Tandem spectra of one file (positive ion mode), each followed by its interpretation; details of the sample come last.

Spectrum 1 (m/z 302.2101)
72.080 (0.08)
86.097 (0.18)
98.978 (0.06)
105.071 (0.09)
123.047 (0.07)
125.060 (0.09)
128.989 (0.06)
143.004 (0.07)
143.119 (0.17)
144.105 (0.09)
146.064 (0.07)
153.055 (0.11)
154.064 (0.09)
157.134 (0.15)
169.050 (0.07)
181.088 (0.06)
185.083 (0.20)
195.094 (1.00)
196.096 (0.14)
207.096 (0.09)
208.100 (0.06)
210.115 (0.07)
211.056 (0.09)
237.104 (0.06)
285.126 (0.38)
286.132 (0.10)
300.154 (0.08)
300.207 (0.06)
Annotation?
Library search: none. No formula scored well. By mass alone: 86.097 C5H12N+, 72.080 C4H10N+. Eluted at 2.5 min.

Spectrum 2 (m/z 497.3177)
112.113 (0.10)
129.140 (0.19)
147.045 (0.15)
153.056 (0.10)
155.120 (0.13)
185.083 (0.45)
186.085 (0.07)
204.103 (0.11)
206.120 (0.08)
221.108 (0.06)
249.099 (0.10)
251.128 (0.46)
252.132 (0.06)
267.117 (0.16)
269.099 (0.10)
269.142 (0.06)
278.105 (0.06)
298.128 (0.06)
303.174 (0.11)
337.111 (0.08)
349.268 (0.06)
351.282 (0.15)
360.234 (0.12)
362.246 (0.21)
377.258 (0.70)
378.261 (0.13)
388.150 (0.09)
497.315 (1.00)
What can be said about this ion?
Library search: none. Candidate ion formulas, none certain: C26H46N2O5P+ (93% of fragment height); C25H45N4O4S+ (93% of fragment height); C26H45N2O7+ (89% of fragment height). By mass alone: 155.120 C8H15N2O+, 129.140 C7H17N2+, 112.113 C7H14N+. Eluted at 2.5 min.

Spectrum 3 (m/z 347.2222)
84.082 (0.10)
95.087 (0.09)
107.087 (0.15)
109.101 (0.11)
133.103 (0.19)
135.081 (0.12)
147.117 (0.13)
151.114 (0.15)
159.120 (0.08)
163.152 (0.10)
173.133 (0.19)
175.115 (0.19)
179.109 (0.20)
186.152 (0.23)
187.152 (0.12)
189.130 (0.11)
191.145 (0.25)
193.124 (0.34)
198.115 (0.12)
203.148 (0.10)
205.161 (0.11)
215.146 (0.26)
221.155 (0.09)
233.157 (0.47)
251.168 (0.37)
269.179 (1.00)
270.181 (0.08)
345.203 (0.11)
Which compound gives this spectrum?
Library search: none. No formula scored well. By mass alone: 107.087 C8H11+, 95.087 C7H11+, 84.082 C5H10N+. Eluted at 2.7 min.

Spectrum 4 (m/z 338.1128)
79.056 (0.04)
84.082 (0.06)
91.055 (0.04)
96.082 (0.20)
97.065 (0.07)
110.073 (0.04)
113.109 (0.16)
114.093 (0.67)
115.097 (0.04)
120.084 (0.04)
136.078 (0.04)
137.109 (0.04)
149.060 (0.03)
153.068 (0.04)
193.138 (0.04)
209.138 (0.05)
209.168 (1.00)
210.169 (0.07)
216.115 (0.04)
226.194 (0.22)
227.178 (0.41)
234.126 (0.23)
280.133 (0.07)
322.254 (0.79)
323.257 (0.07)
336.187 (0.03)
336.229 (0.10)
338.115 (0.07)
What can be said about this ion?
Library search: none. No formula scored well. By mass alone: 113.109 C6H13N2+, 96.082 C6H10N+, 84.082 C5H10N+. Eluted at 2.7 min.

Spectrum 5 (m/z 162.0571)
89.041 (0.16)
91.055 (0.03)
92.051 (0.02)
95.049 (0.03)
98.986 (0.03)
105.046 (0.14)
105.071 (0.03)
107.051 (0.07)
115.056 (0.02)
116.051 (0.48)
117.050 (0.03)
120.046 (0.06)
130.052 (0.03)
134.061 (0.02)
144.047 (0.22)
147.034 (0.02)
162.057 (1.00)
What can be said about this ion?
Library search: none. No formula scored well. Mass differences fit H2O to 144.047, C2H2O to 120.046, CH2O2 to 116.051. Eluted at 2.9 min.

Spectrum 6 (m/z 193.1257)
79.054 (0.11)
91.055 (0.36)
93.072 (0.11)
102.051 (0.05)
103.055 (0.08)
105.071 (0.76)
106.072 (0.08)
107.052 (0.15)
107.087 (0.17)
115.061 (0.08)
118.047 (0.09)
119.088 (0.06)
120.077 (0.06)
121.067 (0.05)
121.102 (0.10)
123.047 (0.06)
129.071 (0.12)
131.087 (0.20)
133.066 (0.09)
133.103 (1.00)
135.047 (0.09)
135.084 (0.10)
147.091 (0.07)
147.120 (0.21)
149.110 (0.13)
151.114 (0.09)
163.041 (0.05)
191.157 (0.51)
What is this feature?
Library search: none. No formula scored well. Mass differences fit CH2O2 to 147.120. By mass alone: 107.087 C8H11+. Eluted at 2.9 min.

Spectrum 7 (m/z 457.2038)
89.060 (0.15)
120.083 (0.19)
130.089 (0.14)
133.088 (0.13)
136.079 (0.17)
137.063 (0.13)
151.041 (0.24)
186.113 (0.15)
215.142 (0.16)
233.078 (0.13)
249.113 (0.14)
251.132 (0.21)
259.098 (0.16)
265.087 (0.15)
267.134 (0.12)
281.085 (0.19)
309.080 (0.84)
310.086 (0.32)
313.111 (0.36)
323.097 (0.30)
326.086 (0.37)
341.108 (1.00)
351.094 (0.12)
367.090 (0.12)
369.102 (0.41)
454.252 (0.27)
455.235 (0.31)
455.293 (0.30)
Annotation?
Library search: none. No formula scored well. By mass alone: 89.060 C4H9O2+. Eluted at 2.9 min.

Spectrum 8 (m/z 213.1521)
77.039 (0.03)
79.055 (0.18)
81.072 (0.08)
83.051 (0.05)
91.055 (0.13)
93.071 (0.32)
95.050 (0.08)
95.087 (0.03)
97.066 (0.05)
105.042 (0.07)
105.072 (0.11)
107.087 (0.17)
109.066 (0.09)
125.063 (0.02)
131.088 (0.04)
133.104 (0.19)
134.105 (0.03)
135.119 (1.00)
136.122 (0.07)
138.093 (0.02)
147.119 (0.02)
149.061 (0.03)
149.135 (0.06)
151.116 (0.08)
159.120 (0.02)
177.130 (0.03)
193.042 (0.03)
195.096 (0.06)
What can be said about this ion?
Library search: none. No formula scored well. By mass alone: 107.087 C8H11+, 93.071 C7H9+, 81.072 C6H9+. Eluted at 3.0 min.

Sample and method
Sample origin: Homo sapiens
Mass spectrometer: impact
Study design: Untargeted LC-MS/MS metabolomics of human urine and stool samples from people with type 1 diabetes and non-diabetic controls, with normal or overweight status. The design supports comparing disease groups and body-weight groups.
Material: Urine
Method: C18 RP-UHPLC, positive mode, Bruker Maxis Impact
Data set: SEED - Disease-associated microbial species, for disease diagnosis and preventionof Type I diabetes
